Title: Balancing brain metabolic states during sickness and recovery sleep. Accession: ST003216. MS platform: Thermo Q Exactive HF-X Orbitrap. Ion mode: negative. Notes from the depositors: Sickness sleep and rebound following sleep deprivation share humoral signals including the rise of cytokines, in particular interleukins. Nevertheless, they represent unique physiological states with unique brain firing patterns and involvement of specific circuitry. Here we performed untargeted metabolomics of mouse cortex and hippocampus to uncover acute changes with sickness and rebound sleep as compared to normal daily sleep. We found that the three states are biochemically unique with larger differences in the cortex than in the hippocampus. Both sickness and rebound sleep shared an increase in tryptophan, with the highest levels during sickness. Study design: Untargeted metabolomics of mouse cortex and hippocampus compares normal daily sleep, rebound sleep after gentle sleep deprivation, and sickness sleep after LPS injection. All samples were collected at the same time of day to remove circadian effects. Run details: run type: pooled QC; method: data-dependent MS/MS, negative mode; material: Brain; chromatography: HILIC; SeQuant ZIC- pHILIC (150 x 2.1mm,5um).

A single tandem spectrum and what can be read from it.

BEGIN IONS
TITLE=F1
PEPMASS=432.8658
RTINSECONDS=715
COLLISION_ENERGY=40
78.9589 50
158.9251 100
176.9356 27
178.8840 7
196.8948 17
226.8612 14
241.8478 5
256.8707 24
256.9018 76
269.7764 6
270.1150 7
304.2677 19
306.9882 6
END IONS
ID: Likely inorganic or metal-containing ion.
